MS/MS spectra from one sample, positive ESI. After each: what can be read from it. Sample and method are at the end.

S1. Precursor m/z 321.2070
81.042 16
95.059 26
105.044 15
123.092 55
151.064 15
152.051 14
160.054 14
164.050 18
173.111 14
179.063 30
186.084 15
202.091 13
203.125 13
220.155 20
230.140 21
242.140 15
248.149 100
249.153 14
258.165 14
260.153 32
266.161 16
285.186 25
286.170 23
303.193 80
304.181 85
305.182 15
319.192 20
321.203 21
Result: Ion formula probably C19H29O4+. The call may need more than this one scan. Much of the strong signal is not assigned to this ion. Retention 3.2 min.

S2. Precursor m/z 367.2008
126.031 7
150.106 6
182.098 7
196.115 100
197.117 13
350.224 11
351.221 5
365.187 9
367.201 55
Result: Ion formula probably C22H27N2O3+. This scan alone may not settle the call. Much of the strong signal is not assigned to this ion. Retention 3.2 min.

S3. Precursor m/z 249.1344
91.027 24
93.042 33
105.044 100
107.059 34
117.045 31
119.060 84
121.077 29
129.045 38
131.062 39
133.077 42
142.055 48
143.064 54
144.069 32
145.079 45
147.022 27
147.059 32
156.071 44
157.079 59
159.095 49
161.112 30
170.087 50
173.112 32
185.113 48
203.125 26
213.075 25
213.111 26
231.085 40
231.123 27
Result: Losses from the precursor: H2O to 231.123. Low-mass fragments fit 119.060 C7H7N2+, 105.044 C6H5N2+. Retention 3.3 min.

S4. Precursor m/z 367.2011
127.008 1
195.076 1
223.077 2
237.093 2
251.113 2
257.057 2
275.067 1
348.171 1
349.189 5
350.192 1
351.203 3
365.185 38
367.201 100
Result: Ion formula probably C22H27N2O3+. This scan alone may not settle the call. Retention 3.3 min.

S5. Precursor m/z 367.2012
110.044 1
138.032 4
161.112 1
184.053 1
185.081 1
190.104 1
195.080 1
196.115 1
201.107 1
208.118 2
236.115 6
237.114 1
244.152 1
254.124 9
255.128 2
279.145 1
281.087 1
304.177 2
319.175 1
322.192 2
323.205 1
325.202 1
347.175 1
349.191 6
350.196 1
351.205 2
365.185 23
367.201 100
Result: Ion formula probably C22H27N2O3+. This scan alone may not settle the call. Retention 3.3 min.

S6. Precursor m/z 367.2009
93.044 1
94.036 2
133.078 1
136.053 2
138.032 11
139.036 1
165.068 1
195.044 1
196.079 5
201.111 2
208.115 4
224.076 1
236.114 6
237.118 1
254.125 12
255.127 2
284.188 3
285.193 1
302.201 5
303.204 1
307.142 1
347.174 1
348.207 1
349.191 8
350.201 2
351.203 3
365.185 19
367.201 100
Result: Ion formula probably C22H27N2O3+. This scan alone may not settle the call. Retention 3.3 min.

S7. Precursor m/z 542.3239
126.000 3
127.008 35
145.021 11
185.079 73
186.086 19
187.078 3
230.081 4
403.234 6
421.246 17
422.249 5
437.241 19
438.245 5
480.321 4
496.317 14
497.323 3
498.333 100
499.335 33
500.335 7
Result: Losses from the precursor: CO2 to 498.333, CH2O2 to 496.317. Retention 3.4 min.

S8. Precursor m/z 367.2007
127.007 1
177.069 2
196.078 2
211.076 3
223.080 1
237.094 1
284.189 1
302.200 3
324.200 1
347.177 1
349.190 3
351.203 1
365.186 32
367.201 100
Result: Ion formula probably C22H27N2O3+. This scan alone may not settle the call. Retention 3.4 min.

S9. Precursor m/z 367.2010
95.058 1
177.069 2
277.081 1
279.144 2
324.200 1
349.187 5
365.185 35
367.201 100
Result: Ion formula probably C22H27N2O3+. This scan alone may not settle the call. Retention 3.4 min.

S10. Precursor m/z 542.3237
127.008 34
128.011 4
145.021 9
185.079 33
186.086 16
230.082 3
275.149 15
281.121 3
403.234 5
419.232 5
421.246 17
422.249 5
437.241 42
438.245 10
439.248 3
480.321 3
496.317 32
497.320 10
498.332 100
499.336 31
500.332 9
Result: Losses from the precursor: CO2 to 498.332, CH2O2 to 496.317. Retention 3.4 min.

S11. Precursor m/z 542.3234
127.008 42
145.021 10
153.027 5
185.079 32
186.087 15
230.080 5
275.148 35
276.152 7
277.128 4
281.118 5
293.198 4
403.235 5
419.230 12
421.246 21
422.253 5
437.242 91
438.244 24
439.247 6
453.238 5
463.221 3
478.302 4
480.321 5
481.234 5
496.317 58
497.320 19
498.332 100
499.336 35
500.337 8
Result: Losses from the precursor: CO2 to 498.332, CH2O2 to 496.317. Retention 3.4 min.

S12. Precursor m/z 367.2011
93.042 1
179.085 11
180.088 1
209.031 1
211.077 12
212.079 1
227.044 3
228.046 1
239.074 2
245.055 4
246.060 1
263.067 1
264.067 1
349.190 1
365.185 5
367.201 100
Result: Ion formula probably C20H28N2NaO3+. This scan alone may not settle the call. Retention 3.4 min.

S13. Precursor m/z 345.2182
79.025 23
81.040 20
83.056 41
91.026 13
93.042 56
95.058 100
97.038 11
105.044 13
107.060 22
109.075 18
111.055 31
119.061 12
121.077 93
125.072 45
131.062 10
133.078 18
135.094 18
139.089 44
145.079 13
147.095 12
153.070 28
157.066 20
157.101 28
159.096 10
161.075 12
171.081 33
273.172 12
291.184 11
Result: Low-mass fragments fit 157.101 C12H13+, 119.061 C7H7N2+, 111.055 C5H7N2O+, 107.060 C6H7N2+. Retention 3.5 min.

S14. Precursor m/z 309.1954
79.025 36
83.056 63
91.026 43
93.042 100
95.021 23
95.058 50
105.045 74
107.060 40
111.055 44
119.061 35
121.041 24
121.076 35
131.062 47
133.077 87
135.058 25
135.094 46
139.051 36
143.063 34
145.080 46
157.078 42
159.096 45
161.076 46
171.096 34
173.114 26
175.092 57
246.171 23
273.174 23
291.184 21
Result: Losses from the precursor: H2O to 291.184, 2 H2O to 273.174. Low-mass fragments fit 121.076 C7H9N2+, 119.061 C7H7N2+, 111.055 C5H7N2O+, 107.060 C6H7N2+, 105.045 C6H5N2+. Retention 3.5 min.

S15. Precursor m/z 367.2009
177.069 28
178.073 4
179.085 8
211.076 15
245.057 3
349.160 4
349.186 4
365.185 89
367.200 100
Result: Ion formula probably C20H28N2NaO3+. This scan alone may not settle the call. Retention 3.5 min.

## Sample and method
Source: Bondarzewia occidentalis
Acquired on: impact HD
Setting: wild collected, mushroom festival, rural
Extract: methanol
Material: mushroom fruiting body tissue
Data set: Mount Pisgah Mushrooms 2019 Samples
Tags: Mushrooms, Mount Pisgah
